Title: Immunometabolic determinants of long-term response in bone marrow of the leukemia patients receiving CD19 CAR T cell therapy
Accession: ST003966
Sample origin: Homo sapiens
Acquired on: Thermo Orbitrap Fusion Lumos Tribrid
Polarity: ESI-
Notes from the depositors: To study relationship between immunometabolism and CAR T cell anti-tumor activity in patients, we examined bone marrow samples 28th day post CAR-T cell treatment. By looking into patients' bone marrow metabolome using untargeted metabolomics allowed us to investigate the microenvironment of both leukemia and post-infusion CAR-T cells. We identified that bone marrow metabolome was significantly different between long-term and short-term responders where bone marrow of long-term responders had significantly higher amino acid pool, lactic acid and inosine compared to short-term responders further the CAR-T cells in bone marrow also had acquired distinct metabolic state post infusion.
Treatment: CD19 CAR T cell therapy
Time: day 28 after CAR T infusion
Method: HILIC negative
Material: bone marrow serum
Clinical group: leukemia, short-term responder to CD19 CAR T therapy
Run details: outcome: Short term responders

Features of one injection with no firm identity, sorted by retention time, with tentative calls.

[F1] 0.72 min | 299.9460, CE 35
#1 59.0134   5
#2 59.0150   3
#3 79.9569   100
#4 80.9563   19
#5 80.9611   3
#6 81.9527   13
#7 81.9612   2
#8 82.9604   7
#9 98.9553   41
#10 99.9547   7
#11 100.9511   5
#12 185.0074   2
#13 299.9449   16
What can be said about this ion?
Likely inorganic or metal-containing ion. Confidence 0.80.

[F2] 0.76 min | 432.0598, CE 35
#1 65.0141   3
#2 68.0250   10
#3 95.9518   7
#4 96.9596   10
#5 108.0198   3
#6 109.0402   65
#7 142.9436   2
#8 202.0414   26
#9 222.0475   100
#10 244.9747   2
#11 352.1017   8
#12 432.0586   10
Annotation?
Low-mass fragments fit 109.0402 C5H5N2O-, 68.0250 C2H2N3-. No confident formula. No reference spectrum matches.

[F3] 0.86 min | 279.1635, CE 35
#1 79.9569   2
#2 96.9596   100 = HO4S-
#3 279.1623   11 = C13H27O4S- (precursor)
Which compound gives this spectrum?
Likely formula C13H28O4S ([M-H]-, ion C13H27O4S-). Likely class: Organic sulfuric acids and derivatives. Confidence 0.84.
Possible structures for C13H28O4S [M-H]- (probability): tridecyl hydrogen sulfate, CCCCCCCCCCCCCOS(=O)(=O)O, p=0.28 | 10-methyldodecyl hydrogen sulfate, CCC(C)CCCCCCCCCOS(=O)(=O)O, p=0.05 | 4-methyldodecyl hydrogen sulfate, CCCCCCCCC(C)CCCOS(=O)(=O)O, p=0.04 | tridecan-2-yl hydrogen sulfate, CCCCCCCCCCCC(C)OS(=O)(=O)O, p=0.04 | 2-methyldodecyl hydrogen sulfate, CCCCCCCCCCC(C)COS(=O)(=O)O, p=0.04 | something else, p=0.55

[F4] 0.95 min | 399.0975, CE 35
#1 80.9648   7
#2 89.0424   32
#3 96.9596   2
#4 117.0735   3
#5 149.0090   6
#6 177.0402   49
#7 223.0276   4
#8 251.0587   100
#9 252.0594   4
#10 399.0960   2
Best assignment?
Candidate ion formulas, none certain: C15H19N4O7S- (88% of fragment height). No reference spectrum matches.

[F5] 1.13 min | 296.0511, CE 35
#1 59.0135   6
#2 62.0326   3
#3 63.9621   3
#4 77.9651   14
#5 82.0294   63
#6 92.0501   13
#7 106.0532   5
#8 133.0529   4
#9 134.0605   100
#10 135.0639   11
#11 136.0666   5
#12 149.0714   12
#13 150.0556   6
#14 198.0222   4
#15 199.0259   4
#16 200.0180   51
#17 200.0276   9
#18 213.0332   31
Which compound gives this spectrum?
Low-mass fragments fit 92.0501 C6H6N-, 82.0294 C4H4NO-, 59.0135 C2H3O2-. No confident formula. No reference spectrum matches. The spectrum may be mixed.

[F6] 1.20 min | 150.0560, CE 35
#1 41.9981   2
#2 107.0372   100 = C6H5NO-•
#3 108.0449   7 = C6H6NO-
#4 150.0555   36 = C8H8NO2- (precursor)
What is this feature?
[M-H]- of C8H9NO2; probably Acetaminophen, CC(=O)Nc1ccc(O)cc1 or a near isomer. Confidence 0.80.
Possible structures for C8H9NO2 [M-H]- (probability): Acetaminophen, CC(=O)Nc1ccc(O)cc1, p=0.43 | 5-(2-oxopropyl)-1H-pyridin-2-one, CC(=O)Cc1ccc(=O)[nH]c1, p=0.05 | something else, p=0.52

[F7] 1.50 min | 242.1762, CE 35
#1 59.0134   44 = C2H3O2-
#2 61.9880   42
#3 68.9954   19
#4 79.9569   6
#5 90.0604   4
#6 103.9197   23
#7 110.8822   4
#8 112.9850   15
#9 149.9123   4
#10 168.0893   7
#11 172.8214   4
#12 175.1458   4
#13 181.1591   85 = C12H21O-
#14 187.1205   4
#15 198.1856   7 = C12H24NO-
#16 224.1651   8 = C13H22NO2-
#17 225.1489   59 = C13H21O3-
#18 242.1753   100 = C13H24NO3- (precursor)
Best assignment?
Composition C13H24NO3-; not identified further. A better scan would help confirm this. Confidence 0.96.

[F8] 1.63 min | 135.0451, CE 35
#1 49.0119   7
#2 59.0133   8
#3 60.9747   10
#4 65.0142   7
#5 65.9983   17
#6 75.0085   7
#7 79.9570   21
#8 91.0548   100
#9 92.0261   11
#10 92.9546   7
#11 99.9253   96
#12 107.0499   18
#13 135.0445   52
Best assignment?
Likely formula C8H8O2 ([M-H]-, ion C8H7O2-).
